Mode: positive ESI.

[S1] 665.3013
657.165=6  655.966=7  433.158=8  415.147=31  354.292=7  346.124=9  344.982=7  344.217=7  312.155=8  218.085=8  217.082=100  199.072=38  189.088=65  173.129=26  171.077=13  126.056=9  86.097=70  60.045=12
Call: C26H45N6O14+; most likely C26H44N6O14 as [M+H]+. No structure assigned. Class: Polypeptides. (p = 0.90). Elutes at 79 s.
Peak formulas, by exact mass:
  60.045: C2H6NO+
  86.097: C5H12N+
  126.056: C6H8NO2+
  171.077: C7H11N2O3+
  173.129: C8H17N2O2+
  189.088: C7H13N2O4+
  217.082: C8H13N2O5+
  344.982: C5H5N4O14+
  354.292: C23H36N3+

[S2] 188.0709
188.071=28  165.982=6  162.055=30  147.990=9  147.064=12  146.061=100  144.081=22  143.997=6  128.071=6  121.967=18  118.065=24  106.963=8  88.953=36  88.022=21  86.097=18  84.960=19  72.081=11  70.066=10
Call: Tentative composition C11H10NO2+. (p = 0.71). Elutes at 86 s.
Peak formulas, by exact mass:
  118.065: C8H8N+ (loss of C3H2O2)
  144.081: C10H10N+ (loss of CO2)
  146.061: C9H8NO+ (loss of C2H2O)
  162.055: C9H8NO2+ (loss of C2H2)
  188.071: C11H10NO2+ (precursor)

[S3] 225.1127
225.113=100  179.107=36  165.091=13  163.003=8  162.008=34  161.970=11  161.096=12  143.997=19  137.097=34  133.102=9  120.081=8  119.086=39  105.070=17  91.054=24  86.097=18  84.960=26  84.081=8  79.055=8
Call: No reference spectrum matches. Formula: undetermined. Losses from the precursor: CH2O2 to 179.107, C2H4O2 to 165.091, CH2O2 + H2O to 161.096, C6H10O4 to 79.055. Fragments with one fitting formula: 137.097 C9H13O+, 133.102 C10H13+, 120.081 C8H10N+, 119.086 C9H11+, 105.070 C8H9+, 91.054 C7H7+, 86.097 C5H12N+, 84.081 C5H10N+, 79.055 C6H7+. Elutes at 94 s.

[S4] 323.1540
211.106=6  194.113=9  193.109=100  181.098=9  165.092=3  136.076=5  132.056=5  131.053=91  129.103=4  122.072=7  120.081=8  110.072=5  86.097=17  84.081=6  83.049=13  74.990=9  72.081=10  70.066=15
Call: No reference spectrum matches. Formula candidates: C15H23N4O2S+, score 0.38. Fragments with one fitting formula: 122.072 C6H8N3+, 120.081 C8H10N+, 86.097 C5H12N+, 84.081 C5H10N+, 83.049 C5H7O+, 72.081 C4H10N+, 70.066 C4H8N+. Elutes at 117 s.

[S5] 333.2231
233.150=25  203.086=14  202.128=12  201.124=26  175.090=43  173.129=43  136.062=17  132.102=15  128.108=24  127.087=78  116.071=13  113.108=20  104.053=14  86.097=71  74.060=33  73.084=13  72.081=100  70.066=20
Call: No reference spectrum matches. Formula: undetermined. Fragments with one fitting formula: 173.129 C8H17N2O2+, 132.102 C6H14NO2+, 128.108 C7H14NO+, 127.087 C6H11N2O+, 116.071 C5H10NO2+, 113.108 C6H13N2+, 86.097 C5H12N+, 74.060 C3H8NO+, 72.081 C4H10N+, 70.066 C4H8N+. Elutes at 119 s.

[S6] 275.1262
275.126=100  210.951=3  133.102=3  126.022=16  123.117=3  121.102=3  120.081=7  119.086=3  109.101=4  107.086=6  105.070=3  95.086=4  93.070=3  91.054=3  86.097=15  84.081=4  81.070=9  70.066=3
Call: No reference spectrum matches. Formula: undetermined. Fragments with one fitting formula: 133.102 C10H13+, 123.117 C9H15+, 121.102 C9H13+, 120.081 C8H10N+, 119.086 C9H11+, 109.101 C8H13+, 107.086 C8H11+, 105.070 C8H9+, 95.086 C7H11+, 93.070 C7H9+, 91.054 C7H7+, 86.097 C5H12N+, 84.081 C5H10N+, 81.070 C6H9+, 70.066 C4H8N+. Elutes at 137 s.

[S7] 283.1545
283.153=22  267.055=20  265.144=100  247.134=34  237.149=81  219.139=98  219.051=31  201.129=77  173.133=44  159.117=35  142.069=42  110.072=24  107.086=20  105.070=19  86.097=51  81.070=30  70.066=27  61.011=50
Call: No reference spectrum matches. Formula: undetermined. Losses from the precursor: H2O to 265.144, 2 H2O to 247.134, CH2O2 to 237.149, CH2O2 + H2O to 219.139. Fragments with one fitting formula: 173.133 C13H17+, 159.117 C12H15+, 110.072 C5H8N3+, 107.086 C8H11+, 105.070 C8H9+, 86.097 C5H12N+, 81.070 C6H9+, 70.066 C4H8N+. Elutes at 142 s.

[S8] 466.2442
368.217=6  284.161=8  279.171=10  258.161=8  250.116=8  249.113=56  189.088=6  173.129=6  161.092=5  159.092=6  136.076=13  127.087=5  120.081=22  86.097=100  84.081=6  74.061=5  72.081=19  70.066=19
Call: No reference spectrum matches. Formula: undetermined. Fragments with one fitting formula: 173.129 C8H17N2O2+, 159.092 C10H11N2+, 136.076 C8H10NO+, 120.081 C8H10N+, 86.097 C5H12N+, 84.081 C5H10N+, 72.081 C4H10N+, 70.066 C4H8N+. Elutes at 148 s.

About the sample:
Sample origin: Mus musculus
MS platform: Q-Exactive
Preparation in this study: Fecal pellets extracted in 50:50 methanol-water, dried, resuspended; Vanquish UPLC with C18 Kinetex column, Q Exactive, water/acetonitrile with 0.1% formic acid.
Sample: material: feces
Dataset: assorted dataset
